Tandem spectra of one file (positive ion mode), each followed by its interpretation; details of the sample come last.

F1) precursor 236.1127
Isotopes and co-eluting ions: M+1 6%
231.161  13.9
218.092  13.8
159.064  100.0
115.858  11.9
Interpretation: [M+NH4]+ of C9H14O6; a weak lead is triacetin, CC(=O)OCC(COC(C)=O)OC(C)=O or something close to it. Elutes at 1170 s. Collision energy 40.
Chance of each structure for C9H14O6 [M+NH4]+: triacetin, CC(=O)OCC(COC(C)=O)OC(C)=O (41%); none of these (59%)
Annotated peaks: 159.064 C7H11O4+ loss of C2H7NO2

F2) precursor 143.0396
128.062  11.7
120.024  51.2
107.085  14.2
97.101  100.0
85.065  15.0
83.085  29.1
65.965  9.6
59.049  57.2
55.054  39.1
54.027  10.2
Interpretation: No confident formula. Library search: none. The spectrum may be mixed. Elutes at 1168 s. Collision energy 40.

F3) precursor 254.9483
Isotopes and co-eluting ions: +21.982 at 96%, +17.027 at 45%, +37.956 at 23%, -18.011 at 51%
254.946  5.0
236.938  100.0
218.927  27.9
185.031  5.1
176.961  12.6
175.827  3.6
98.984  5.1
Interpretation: Reads as inorganic or metal-containing ion. Elutes at 1168 s. Collision energy 40.

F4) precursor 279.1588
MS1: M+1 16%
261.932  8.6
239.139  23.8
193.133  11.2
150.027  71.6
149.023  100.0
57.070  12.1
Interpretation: [M+H]+ of C16H22O4; a weak lead is Dibutyl phthalate, CCCCOC(=O)c1ccccc1C(=O)OCCCC or something close to it. Likely class: Benzene and substituted derivatives. Elutes at 1170 s. Collision energy 40.
Chance of each structure for C16H22O4 [M+H]+: Dibutyl phthalate, CCCCOC(=O)c1ccccc1C(=O)OCCCC (51%); Diisobutyl phthalate, CC(C)COC(=O)c1ccccc1C(=O)OCC(C)C (9%); none of these (40%)
Annotated peaks: 57.070 C4H9+; 149.023 C8H5O3+

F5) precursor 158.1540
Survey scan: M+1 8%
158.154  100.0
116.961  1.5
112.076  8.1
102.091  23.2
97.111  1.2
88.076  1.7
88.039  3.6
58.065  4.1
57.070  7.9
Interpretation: Ion C9H20NO+, likely [M+H]+ of C9H19NO; structure open. Elutes at 1169 s. Collision energy 40.
Annotated peaks: 57.070 C4H9+; 58.065 C3H8N+; 88.076 C4H10NO+ loss of C5H10; 102.091 C5H12NO+ loss of C4H8; 158.154 C9H20NO+ precursor

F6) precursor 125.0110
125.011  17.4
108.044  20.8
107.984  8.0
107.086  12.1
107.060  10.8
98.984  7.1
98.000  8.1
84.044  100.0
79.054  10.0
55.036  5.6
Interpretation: No confident formula. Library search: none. The spectrum may be mixed. Elutes at 1168 s. Collision energy 40.

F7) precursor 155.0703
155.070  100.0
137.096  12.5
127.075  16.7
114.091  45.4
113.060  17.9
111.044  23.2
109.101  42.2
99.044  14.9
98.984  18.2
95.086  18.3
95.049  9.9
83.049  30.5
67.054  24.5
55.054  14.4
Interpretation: Composition C8H11O3+; not identified further. May be an in-source fragment. The spectrum may be mixed. Elutes at 1170 s. Collision energy 40.
Annotated peaks: 55.054 C4H7+; 67.054 C5H7+ loss of C3H4O3; 83.049 C5H7O+ loss of C3H4O2; 95.049 C6H7O+ loss of C2H4O2; 99.044 C5H7O2+ loss of C3H4O; 111.044 C6H7O2+ loss of C2H4O; 113.060 C6H9O2+ loss of C2H2O; 127.075 C7H11O2+ loss of CO; 155.070 C8H11O3+ precursor

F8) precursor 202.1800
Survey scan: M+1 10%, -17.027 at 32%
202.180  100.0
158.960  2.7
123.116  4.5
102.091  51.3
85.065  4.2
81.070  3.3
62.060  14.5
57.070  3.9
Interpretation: [M+H]+ of C11H23NO2; a weak lead is 4-Hydroxy-1-(2-hydroxyethyl)-2,2,6,6-tetramethylpiperidine, CC1(C)CC(O)CC(C)(C)N1CCO or something close to it. Likely class: Piperidines. Elutes at 1172 s. Collision energy 40.
Chance of each structure for C11H23NO2 [M+H]+: 4-Hydroxy-1-(2-hydroxyethyl)-2,2,6,6-tetramethylpiperidine, CC1(C)CC(O)CC(C)(C)N1CCO (39%); 1-(2-hydroxyethyl)-2,2,5,6-tetramethylpiperidin-4-ol, CC1C(O)CC(C)(C)N(CCO)C1C (4%); 1-(2-hydroxyethyl)-2,2,5,5-tetramethylpiperidin-4-ol, CC1(C)CN(CCO)C(C)(C)CC1O (4%); none of these (53%)
Annotated peaks: 57.070 C4H9+; 62.060 C2H8NO+; 81.070 C6H9+; 85.065 C5H9O+; 102.091 C5H12NO+; 123.116 C9H15+ loss of C2H9NO2; 202.180 C11H24NO2+ precursor

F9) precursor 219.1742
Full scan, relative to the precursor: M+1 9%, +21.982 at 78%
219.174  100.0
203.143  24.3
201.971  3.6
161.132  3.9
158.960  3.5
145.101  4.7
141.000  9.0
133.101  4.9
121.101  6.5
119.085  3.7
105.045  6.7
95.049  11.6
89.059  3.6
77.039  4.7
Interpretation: Composition C15H23O+; not identified further. A better scan would help confirm this. Elutes at 1168 s. Collision energy 40.
Chance of each structure for C15H24O2 [M+H-H2O]+: 3,5-Di-tert-butyl-4-hydroxybenzyl alcohol, CC(C)(C)c1cc(CO)cc(C(C)(C)C)c1O (30%); none of these (70%)
Annotated peaks: 77.039 C6H5+; 95.049 C6H7O+; 119.085 C9H11+; 121.101 C9H13+ loss of C6H10O; 133.101 C10H13+ loss of C5H10O; 145.101 C11H13+ loss of C4H10O; 161.132 C12H17+ loss of C3H6O; 203.143 C14H19O+ loss of CH4; 219.174 C15H23O+ precursor

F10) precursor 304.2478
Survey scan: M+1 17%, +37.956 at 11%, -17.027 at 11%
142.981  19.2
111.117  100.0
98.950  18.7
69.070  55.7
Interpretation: [M+NH4]+ of C16H30O4; best candidate, uncertain: 2,2,4-Trimethyl-1,3-pentadienol diisobutyrate, CC(C)C(=O)OCC(C)(C)C(OC(=O)C(C)C)C(C)C. Elutes at 1170 s. Collision energy 40.
Chance of each structure for C16H30O4 [M+NH4]+: 2,2,4-Trimethyl-1,3-pentadienol diisobutyrate, CC(C)C(=O)OCC(C)(C)C(OC(=O)C(C)C)C(C)C (60%); 2,4,4-trimethylpentane-1,3-diyl bis(2-methylpropanoate), CC(C)C(=O)OCC(C)C(OC(=O)C(C)C)C(C)(C)C (4%); none of these (36%)
Annotated peaks: 69.070 C5H9+; 111.117 C8H15+

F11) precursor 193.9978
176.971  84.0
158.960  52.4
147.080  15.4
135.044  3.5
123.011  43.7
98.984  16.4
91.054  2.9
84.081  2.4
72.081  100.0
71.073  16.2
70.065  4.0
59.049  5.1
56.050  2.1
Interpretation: Ion CH10NO6P2+, likely [M+NH4]+ of CH6O6P2; structure open. The spectrum may be mixed. Elutes at 1171 s. Collision energy 40.

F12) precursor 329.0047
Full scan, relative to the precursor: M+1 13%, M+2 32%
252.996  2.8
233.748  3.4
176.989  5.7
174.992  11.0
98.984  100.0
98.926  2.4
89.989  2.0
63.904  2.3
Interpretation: Formula candidates: C6H11N4O8P2+ (score 0.32, explains 73%). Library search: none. Elutes at 1171 s. Collision energy 40.

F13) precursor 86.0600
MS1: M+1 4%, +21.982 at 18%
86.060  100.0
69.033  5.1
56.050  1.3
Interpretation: Ion C4H8NO+, likely [M+H]+ of C4H7NO; structure open. Elutes at 1169 s. Collision energy 40.
Chance of each structure: 2-Pyrrolidinone, OC1=NCCC1 as [M+H]+ (15%); gamma-Aminobutyric acid, NCCCC(=O)O as [M+H-H2O]+ (7%); none of these (78%)
Annotated peaks: 56.050 C3H6N+ loss of CH2O; 69.033 C4H5O+ loss of NH3; 86.060 C4H8NO+ precursor

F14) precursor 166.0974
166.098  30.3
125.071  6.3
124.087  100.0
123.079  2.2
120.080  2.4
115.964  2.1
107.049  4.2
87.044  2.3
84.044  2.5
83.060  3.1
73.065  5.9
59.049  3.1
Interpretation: Ion C8H12N3O+, likely [M+H]+ of C8H11N3O; structure open. The spectrum may be mixed. Elutes at 1171 s. Collision energy 40.
Annotated peaks: 73.065 C4H9O+ loss of C4H3N3; 107.049 C7H7O+ loss of CH5N3; 124.087 C6H10N3+ loss of C2H2O; 125.071 C6H9N2O+ loss of C2H3N; 166.098 C8H12N3O+ precursor

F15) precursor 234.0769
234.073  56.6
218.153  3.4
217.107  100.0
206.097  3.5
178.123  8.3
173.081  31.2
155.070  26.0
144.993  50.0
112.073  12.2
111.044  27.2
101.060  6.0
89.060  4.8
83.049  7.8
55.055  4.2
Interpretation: Low-mass fragments fit 155.070 C8H11O3+, 111.044 C6H7O2+, 101.060 C5H9O2+, 83.049 C5H7O+. No confident formula. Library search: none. The spectrum may be mixed. Elutes at 1170 s. Collision energy 40.

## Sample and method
MS platform: Thermo Q Exactive HF-X Orbitrap
Study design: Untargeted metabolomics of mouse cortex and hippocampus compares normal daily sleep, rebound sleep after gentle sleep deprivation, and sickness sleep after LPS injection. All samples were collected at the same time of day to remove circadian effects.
Run type: pooled QC
Method: data-dependent MS/MS, positive mode
Run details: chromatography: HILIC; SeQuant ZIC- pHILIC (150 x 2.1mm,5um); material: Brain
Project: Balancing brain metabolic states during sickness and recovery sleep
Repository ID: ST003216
